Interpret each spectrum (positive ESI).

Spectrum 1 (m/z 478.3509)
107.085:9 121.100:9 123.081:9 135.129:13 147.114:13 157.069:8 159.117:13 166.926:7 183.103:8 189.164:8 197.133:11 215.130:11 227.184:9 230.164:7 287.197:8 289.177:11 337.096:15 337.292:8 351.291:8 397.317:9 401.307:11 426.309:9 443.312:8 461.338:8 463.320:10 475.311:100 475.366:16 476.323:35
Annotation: Best ion formula, uncertain: C28H48NO5+. Some main peaks are unassigned, so the spectrum may be mixed. Elutes at 532 s.

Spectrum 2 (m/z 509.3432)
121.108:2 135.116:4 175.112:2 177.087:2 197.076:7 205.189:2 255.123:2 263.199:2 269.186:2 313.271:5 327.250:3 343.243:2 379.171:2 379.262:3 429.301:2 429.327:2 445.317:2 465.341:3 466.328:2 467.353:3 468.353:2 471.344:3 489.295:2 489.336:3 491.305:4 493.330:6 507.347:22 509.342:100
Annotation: Precursor loses HF to 489.336. Fragments with one fitting formula: 135.116 C10H15+. Elutes at 533 s.

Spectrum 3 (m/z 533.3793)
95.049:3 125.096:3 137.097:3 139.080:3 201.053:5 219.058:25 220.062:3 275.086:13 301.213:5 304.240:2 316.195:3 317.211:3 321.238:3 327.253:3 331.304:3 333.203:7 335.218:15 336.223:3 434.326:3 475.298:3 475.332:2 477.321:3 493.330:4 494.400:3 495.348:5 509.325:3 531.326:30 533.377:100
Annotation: Fragments with one fitting formula: 125.096 C8H13O+, 95.049 C6H7O+. Elutes at 534 s.

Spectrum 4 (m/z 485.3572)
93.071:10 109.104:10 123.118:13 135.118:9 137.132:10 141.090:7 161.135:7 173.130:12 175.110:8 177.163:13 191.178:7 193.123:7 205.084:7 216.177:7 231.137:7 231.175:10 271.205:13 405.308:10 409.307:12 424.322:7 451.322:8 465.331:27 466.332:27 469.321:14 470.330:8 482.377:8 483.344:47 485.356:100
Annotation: Fragments with one fitting formula: 137.132 C10H17+. Elutes at 534 s.

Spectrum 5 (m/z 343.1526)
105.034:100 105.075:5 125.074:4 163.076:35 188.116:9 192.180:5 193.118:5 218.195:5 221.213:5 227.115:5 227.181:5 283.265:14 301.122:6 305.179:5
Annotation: [M+H]+ of C20H22O5; best candidate, uncertain: Di(propylene glycol) dibenzoate, CC(COCC(C)OC(=O)c1ccccc1)OC(=O)c1ccccc1. Confidence 0.56. Elutes at 535 s.
Possible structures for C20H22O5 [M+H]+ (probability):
  Di(propylene glycol) dibenzoate, CC(COCC(C)OC(=O)c1ccccc1)OC(=O)c1ccccc1 56%
  3-(2-benzoyloxypropoxy)propyl benzoate, CC(COCCCOC(=O)c1ccccc1)OC(=O)c1ccccc1 13%
  2-(2-benzoyloxypropoxy)propyl benzoate, CC(COC(=O)c1ccccc1)OCC(C)OC(=O)c1ccccc1 11%
  other 20%
Peaks:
  105.034 = C7H5O+

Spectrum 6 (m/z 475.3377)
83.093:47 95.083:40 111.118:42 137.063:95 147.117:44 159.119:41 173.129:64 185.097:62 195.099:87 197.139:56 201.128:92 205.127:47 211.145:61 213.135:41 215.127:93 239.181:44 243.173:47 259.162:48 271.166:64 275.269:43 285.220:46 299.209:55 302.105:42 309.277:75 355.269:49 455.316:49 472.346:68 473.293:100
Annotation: Best ion formula, uncertain: C29H47O5+. This scan alone may not settle the call. Some main peaks are unassigned, so the spectrum may be mixed. Elutes at 535 s.

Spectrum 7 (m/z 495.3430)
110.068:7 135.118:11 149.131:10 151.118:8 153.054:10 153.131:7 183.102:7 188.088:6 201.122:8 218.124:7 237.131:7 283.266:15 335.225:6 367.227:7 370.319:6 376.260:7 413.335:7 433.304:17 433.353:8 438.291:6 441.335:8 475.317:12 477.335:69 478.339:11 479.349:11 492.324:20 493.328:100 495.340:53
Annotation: Best ion formula, uncertain: C30H48NaO4+. Elutes at 535 s.

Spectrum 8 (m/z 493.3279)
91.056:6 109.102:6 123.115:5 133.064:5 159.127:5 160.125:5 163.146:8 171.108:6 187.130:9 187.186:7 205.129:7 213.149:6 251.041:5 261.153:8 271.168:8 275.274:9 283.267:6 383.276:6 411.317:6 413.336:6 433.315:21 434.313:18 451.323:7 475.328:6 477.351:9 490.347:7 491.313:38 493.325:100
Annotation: Best ion formula, uncertain: C30H46NaO4+. Elutes at 536 s.

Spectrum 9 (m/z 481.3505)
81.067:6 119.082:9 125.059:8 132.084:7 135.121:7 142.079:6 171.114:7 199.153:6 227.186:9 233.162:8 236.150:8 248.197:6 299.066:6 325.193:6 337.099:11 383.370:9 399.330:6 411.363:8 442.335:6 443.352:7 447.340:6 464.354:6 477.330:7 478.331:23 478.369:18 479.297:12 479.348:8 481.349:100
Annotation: Fragments with one fitting formula: 125.059 C7H9O2+. Elutes at 538 s.

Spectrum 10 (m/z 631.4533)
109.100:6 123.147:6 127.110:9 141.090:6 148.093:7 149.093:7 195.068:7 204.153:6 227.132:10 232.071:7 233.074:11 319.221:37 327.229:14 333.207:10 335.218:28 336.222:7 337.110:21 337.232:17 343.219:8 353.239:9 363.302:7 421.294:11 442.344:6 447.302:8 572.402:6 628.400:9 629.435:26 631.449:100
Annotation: Fragments with one fitting formula: 109.100 C8H13+. Elutes at 538 s.

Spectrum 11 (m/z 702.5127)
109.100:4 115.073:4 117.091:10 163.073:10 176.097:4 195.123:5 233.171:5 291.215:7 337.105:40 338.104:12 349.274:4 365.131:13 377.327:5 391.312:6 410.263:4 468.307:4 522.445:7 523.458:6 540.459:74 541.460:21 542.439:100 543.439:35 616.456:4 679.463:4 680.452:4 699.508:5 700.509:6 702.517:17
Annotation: Best ion formula, uncertain: C38H72NO10+. Confidence 0.60. Elutes at 550 s.
Peaks:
  109.100 = C8H13+
  117.091 = C6H13O2+
  195.123 = C8H19O5+
  291.215 = C15H31O5+
  540.459 = C32H62NO5+ (C6H10O5 lost)
  542.439 = C31H60NO6+ (C7H12O4 lost)
  543.439 = C35H59O4+ (C3H13NO6 lost)
  702.517 = C38H72NO10+ (precursor)

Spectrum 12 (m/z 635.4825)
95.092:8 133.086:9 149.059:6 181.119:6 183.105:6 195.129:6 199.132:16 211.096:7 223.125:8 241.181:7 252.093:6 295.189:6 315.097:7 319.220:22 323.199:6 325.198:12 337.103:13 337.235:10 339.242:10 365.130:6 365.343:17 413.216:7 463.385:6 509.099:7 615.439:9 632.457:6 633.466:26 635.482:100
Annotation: Fragments with one fitting formula: 133.086 C6H13O3+. Possible markers: 133.086 (polyethylene glycol unit). Elutes at 553 s.

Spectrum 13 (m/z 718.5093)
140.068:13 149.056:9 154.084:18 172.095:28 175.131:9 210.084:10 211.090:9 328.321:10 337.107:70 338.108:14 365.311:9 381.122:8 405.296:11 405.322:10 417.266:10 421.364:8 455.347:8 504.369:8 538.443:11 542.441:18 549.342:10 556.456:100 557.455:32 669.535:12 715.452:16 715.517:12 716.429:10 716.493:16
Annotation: Best ion formula, uncertain: C39H68N5O7+. Confidence 0.69. Elutes at 555 s.
Peaks:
  140.068 = C5H8N4O+•
  149.056 = C4H9N2O4+
  154.084 = C6H10N4O+•
  328.321 = C20H42NO2+
  365.311 = C17H41N4O4+
  405.296 = C20H41N2O6+
  405.322 = C23H41N4O2+
  455.347 = C25H47N2O5+
  504.369 = C30H50NO5+
  549.342 = C29H47N3O7+•

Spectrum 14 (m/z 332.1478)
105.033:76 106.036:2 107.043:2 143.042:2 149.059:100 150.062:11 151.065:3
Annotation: [M+NH4]+ of C18H18O5; probably Diethylene glycol dibenzoate, O=C(OCCOCCOC(=O)c1ccccc1)c1ccccc1 or a near isomer. Class: Benzene and substituted derivatives. Confidence 0.87. Elutes at 556 s.
Possible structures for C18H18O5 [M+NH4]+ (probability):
  Diethylene glycol dibenzoate, O=C(OCCOCCOC(=O)c1ccccc1)c1ccccc1 48%
  other 52%
Peaks:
  105.033 = C7H5O+
  149.059 = C9H9O2+ (C9H13NO3 lost)

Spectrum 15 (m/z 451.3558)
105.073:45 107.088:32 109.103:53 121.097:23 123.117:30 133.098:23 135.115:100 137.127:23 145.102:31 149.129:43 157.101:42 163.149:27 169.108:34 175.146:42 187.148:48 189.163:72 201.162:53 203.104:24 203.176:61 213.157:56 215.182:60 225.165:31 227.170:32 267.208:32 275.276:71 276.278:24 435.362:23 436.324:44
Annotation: Ion formula C31H47O2+; adduct and structure open. Some main peaks are unassigned, so the spectrum may be mixed. Elutes at 557 s.

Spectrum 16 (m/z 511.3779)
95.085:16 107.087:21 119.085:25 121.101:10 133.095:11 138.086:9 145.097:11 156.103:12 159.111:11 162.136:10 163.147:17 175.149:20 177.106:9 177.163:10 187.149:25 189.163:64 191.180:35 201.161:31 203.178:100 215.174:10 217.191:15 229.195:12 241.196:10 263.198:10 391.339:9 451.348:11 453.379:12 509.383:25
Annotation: Fragments with one fitting formula: 163.147 C12H19+, 145.097 C6H13N2O2+, 121.101 C9H13+, 119.085 C9H11+, 95.085 C7H11+. Elutes at 557 s.

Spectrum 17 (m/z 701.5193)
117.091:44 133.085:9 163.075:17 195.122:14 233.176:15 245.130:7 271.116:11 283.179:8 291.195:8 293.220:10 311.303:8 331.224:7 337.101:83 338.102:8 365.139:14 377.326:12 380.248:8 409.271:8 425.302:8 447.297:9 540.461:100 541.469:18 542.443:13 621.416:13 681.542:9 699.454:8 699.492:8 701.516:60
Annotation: Fragments with one fitting formula: 117.091 C6H13O2+. Tentative formulas, best first: C38H74N2O7P+, score 0.13. Elutes at 558 s.

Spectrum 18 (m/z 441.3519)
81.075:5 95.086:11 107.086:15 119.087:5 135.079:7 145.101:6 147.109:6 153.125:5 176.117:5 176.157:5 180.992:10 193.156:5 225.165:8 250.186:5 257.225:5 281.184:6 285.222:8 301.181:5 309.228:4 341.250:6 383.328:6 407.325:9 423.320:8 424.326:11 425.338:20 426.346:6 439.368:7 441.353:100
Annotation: Precursor loses NH3 to 424.326. Fragments with one fitting formula: 145.101 C11H13+, 107.086 C8H11+, 95.086 C7H11+. Elutes at 559 s.

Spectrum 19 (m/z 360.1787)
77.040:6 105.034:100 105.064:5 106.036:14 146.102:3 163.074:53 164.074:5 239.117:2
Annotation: [M+NH4]+ of C20H22O5; probably Di(propylene glycol) dibenzoate, CC(COCC(C)OC(=O)c1ccccc1)OC(=O)c1ccccc1 or a near isomer. Class: Benzene and substituted derivatives. Confidence 0.81. Elutes at 560 s.
Possible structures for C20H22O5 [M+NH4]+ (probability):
  Di(propylene glycol) dibenzoate, CC(COCC(C)OC(=O)c1ccccc1)OC(=O)c1ccccc1 31%
  2-(2-benzoyloxypropoxy)propyl benzoate, CC(COC(=O)c1ccccc1)OCC(C)OC(=O)c1ccccc1 14%
  2-(1-benzoyloxypropan-2-yloxy)propyl benzoate, CC(COC(=O)c1ccccc1)OC(C)COC(=O)c1ccccc1 6%
  3-(3-benzoyloxypropoxy)propyl benzoate, O=C(OCCCOCCCOC(=O)c1ccccc1)c1ccccc1 4%
  other 45%
Peaks:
  105.034 = C7H5O+
  163.074 = C10H11O2+ (C10H15NO3 lost)

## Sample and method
Source: Homo sapiens
Mass spectrometer: maXis
Study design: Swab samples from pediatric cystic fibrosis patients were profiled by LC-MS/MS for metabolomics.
Clinical group: pediatric cystic fibrosis
Method: maXis LC-MS/MS
Study: Pediatric CF samples
Keywords: Cystic fibrosis, pediatric
